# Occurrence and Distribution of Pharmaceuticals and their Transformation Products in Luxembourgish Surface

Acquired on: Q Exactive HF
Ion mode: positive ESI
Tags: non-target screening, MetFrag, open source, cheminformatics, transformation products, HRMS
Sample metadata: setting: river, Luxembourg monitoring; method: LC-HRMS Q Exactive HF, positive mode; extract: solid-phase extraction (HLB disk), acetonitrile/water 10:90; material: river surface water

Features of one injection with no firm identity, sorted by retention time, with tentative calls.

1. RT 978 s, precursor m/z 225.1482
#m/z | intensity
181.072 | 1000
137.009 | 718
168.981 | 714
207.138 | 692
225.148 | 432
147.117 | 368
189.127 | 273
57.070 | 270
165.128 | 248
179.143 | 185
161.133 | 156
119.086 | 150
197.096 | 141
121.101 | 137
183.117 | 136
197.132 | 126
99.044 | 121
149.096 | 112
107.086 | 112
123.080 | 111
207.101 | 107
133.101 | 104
Best ion formula, uncertain: C13H21O3+. Confidence 0.63.
Peak assignments: 57.070 C4H9+ | 99.044 C5H7O2+ | 107.086 C8H11+ | 119.086 C9H11+ | 121.101 C9H13+ | 123.080 C8H11O+ | 133.101 C10H13+ | 147.117 C11H15+ | 149.096 C10H13O+ | 161.133 C12H17+ | 165.128 C11H17O+ | 179.143 C12H19O+ | 189.127 C13H17O+ | 207.138 C13H19O2+ | 225.148 C13H21O3+ (precursor)

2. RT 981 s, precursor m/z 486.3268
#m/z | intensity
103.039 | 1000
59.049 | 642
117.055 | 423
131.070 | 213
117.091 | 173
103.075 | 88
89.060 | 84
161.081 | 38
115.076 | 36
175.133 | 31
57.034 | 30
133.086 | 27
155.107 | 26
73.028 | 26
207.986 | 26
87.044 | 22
Ion C22H48NO10+, likely [M+NH4]+ of C22H44O10; structure open. Confidence 0.88.
Possible structures for C22H44O10 [M+NH4]+ (probability): COCCOCCOCCOCCOCCOCCOCCOCCC(=O)OC(C)(C)C: 22% | CCOCCOCCOCCOCCOCCOCCOCCOCC(=O)OC(C)(C)C: 7% | COCCOCCCOCCOCCOCCOCCOCCOCC(=O)OC(C)(C)C (in silico): 3% | not listed: 68%
Peak assignments: 59.049 C3H7O+ | 89.060 C4H9O2+ | 103.039 C4H7O3+ | 103.075 C5H11O2+ | 117.055 C5H9O3+ | 117.091 C6H13O2+ | 131.070 C6H11O3+

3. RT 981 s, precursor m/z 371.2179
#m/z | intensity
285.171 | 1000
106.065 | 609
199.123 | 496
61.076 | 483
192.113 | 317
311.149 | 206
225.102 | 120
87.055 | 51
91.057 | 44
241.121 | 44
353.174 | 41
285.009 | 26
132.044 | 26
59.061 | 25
[M+H]+ of C19H26N6O2; best candidate, uncertain: CN(C)NC(=O)Nc1ccc(Cc2ccc(NC(=O)NN(C)C)cc2)cc1. Likely class: Benzene and substituted derivatives. Confidence 0.54.
Possible structures for C19H26N6O2 [M+H]+ (probability): CN(C)NC(=O)Nc1ccc(Cc2ccc(NC(=O)NN(C)C)cc2)cc1: 54% | CN(C)NC(=O)Nc1ccccc1Cc1ccccc1NC(=O)NN(C)C: 5% | not listed: 41%
Peak assignments: 61.076 C2H9N2+ | 87.055 C3H7N2O+ | 106.065 C7H8N+ | 192.113 C10H14N3O+ | 199.123 C13H15N2+ | 225.102 C14H13N2O+ | 285.171 C16H21N4O+ | 311.149 C17H19N4O2+

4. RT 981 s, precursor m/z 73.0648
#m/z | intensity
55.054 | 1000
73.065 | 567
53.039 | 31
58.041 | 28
Ion C4H9O+, likely [M+H]+ of C4H8O; structure open. Likely class: Organooxygen compounds. Confidence 0.95.
Possible structures for C4H8O [M+H]+ (probability): Butanone, CCC(C)=O: 47% | 2-methylpropanal, CC(C)C=O: 11% | not listed: 42%
Peak assignments: 55.054 C4H7+ | 73.065 C4H9O+ (precursor)

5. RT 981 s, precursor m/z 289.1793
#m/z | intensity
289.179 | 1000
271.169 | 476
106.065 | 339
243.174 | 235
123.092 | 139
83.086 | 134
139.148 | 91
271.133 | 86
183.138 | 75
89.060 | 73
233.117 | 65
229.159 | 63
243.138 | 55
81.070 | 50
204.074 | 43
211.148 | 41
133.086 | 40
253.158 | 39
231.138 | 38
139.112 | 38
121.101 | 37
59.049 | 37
Ion C18H25O3+, likely [M+H]+ of C18H24O3; structure open. Confidence 0.84.
Peak assignments: 59.049 C3H7O+ | 81.070 C6H9+ | 83.086 C6H11+ | 121.101 C9H13+ | 139.112 C9H15O+ | 139.148 C10H19+ | 183.138 C11H19O2+ | 211.148 C16H19+ | 229.159 C16H21O+ | 231.138 C15H19O2+ | 233.117 C14H17O3+ | 243.138 C16H19O2+ | 243.174 C17H23O+ | 253.158 C18H21O+ | 271.169 C18H23O2+ | 289.179 C18H25O3+ (precursor)

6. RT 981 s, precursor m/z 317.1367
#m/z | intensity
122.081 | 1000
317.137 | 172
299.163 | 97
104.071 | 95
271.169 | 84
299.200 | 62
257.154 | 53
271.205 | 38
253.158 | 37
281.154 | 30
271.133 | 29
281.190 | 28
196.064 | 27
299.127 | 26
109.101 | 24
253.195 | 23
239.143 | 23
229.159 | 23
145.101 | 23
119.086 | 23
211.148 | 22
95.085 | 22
Ranked ion formulas (unconfirmed): C12H22N4O4P+ 0.11. Low-mass fragments fit 122.081 C4H12NO3+, 104.071 C4H10NO2+.

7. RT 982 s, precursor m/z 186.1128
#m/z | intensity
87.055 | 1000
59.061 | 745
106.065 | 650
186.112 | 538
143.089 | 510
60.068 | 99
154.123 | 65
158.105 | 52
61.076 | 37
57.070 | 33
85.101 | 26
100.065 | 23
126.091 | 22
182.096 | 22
Best ion formula, uncertain: C9H16NO3+. Another ion of the same compound would help confirm this. Much of the strong signal is not assigned to this ion.

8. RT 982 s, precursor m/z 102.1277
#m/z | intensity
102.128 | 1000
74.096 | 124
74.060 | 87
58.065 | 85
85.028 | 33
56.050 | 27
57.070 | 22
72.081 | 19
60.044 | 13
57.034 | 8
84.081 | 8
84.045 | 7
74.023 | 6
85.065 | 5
[M+H]+ of C6H15N; best candidate, uncertain: Triethylamine, CCN(CC)CC. Likely class: Organonitrogen compounds. Confidence 0.56.
Possible structures for C6H15N [M+H]+ (probability): Triethylamine, CCN(CC)CC: 56% | not listed: 44%
Peak assignments: 57.070 C4H9+ | 58.065 C3H8N+ | 72.081 C4H10N+ | 74.096 C4H12N+ | 102.128 C6H16N+ (precursor)

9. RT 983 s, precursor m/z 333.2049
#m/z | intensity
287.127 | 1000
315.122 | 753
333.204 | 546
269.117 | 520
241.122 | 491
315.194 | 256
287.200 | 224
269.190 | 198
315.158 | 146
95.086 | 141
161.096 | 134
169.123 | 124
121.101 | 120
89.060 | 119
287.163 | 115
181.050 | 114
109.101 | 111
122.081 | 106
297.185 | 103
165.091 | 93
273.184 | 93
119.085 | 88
Ion C20H29O4+, likely [M+H]+ of C20H28O4; structure open.

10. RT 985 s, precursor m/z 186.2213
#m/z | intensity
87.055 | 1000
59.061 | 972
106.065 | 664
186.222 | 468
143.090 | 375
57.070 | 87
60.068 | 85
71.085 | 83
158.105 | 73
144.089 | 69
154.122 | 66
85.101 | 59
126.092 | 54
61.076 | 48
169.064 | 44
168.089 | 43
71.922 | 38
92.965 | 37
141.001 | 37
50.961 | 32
Best ion formula, uncertain: C12H28N+. Much of the strong signal is not assigned to this ion.

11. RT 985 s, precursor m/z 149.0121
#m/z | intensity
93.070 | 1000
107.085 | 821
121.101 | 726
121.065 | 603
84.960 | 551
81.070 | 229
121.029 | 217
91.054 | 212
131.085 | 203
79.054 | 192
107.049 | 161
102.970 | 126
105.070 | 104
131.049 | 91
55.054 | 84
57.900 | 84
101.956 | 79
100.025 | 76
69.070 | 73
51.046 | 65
Losses from the precursor: C2H6O to 102.970.

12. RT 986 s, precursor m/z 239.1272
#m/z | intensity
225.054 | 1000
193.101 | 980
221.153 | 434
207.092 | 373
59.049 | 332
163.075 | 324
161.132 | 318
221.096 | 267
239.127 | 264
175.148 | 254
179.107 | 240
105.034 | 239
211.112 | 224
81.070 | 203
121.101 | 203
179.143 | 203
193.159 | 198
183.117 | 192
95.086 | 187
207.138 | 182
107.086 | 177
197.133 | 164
Composition C13H19O4+; not identified further. This scan alone may not settle the call.

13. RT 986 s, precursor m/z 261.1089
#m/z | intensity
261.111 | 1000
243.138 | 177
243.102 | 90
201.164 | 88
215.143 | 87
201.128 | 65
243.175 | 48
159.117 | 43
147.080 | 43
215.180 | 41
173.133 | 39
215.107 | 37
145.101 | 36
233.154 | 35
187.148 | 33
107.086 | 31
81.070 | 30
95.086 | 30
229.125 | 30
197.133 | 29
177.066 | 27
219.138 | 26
Best ion formula, uncertain: C13H18NaO4+. This scan alone may not settle the call.

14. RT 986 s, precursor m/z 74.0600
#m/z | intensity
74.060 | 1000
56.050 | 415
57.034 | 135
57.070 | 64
Best ion formula, uncertain: C3H8NO+. Confidence 0.89.
Possible structures for C3H7NO [M+H]+ (probability): 2-aminoprop-2-en-1-ol, C=C(N)CO: 15% | N-Methylacetamide, CNC(C)=O: 11% | Propanamide, CCC(N)=O: 9% | 3-aminoprop-2-en-1-ol, NC=CCO: 8% | Aminoacetone, CC(=O)CN: 7% | not listed: 50%
Peak assignments: 56.050 C3H6N+ | 57.034 C3H5O+ | 74.060 C3H8NO+ (precursor)

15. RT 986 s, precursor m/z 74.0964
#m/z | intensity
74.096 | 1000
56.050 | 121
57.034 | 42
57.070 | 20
Best ion formula, uncertain: C4H12N+. May be an in-source fragment.

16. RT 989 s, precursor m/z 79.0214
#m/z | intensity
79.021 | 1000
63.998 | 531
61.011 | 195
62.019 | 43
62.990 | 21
C2H6OS, seen as [M+H]+; assigned to Dimethyl sulfoxide, C[S+](C)[O-]. Confidence 0.90.
Possible structures for C2H6OS [M+H]+ (probability): Dimethyl sulfoxide, C[S+](C)[O-]: 90% | not listed: 10%
Peak assignments: 61.011 C2H5S+ | 79.021 C2H7OS+ (precursor)

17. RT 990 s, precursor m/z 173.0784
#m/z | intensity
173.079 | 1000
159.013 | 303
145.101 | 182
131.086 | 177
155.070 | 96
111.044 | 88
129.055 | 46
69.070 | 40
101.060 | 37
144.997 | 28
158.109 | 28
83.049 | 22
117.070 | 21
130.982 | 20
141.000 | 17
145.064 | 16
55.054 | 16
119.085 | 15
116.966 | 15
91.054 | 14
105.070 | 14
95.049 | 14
Unassigned.

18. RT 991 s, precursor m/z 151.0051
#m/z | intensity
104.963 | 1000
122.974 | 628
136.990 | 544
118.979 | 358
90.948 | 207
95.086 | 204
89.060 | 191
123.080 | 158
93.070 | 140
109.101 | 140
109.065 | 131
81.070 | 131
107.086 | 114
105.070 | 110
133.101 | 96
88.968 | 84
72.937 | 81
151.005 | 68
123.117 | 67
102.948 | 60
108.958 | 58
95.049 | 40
Reads as inorganic or metal-containing ion. Confidence 0.80.

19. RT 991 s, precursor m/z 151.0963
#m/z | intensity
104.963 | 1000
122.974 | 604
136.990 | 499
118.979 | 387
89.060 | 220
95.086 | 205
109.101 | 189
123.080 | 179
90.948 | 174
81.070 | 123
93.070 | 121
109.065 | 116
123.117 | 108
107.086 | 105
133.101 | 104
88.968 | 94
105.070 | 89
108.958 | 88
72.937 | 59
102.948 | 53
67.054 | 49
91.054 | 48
Ion C6H15O4+, likely [M+H]+ of C6H14O4; structure open. Much of the strong signal is not assigned to this ion.

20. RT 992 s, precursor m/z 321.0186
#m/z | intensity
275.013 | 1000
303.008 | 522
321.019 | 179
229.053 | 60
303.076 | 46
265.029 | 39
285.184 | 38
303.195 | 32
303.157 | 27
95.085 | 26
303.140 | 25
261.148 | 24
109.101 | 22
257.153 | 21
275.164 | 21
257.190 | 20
[M+H]+ of C15H10Cl2N2O2, probably lorazepam, O=C1Nc2ccc(Cl)cc2C(c2ccccc2Cl)=NC1O. Confidence 0.71.
Possible structures for C15H10Cl2N2O2 [M+H]+ (probability): lorazepam, O=C1Nc2ccc(Cl)cc2C(c2ccccc2Cl)=NC1O: 71% | 3,7-dichloro-4-hydroxy-5-phenyl-3H-1,4-benzodiazepin-2-one, O=C1N=c2ccc(Cl)cc2=C(c2ccccc2)N(O)C1Cl: 8% | O=C1Cc2ccc(Cl)nc2C(c2ccccc2Cl)=NC1O: 5% | O=C1C(O)N=C(c2ccccc2Cl)c2ccccc2N1Cl: 3% | not listed: 13%
Peak assignments: 229.053 C13H10ClN2+ | 275.013 C14H9Cl2N2+ | 303.008 C15H9Cl2N2O+ | 321.019 C15H11Cl2N2O2+ (precursor)

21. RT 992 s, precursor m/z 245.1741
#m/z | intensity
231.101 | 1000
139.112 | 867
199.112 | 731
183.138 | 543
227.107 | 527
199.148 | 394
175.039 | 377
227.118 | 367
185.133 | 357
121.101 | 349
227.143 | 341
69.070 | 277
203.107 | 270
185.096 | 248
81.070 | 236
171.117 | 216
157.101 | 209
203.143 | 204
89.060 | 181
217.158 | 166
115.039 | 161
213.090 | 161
Low-mass fragments fit 115.039 C5H7O3+, 89.060 C4H9O2+, 81.070 C6H9+, 69.070 C5H9+. Often a marker: 89.060 (polyethylene glycol unit); isomers are possible.

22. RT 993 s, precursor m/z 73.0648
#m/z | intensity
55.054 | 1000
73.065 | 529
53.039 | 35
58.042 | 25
Ion C4H9O+, likely [M+H]+ of C4H8O; structure open. Likely class: Organooxygen compounds. Confidence 0.95.
Possible structures for C4H8O [M+H]+ (probability): Butanone, CCC(C)=O: 47% | 2-methylpropanal, CC(C)C=O: 11% | not listed: 42%
Peak assignments: 55.054 C4H7+ | 73.065 C4H9O+ (precursor)
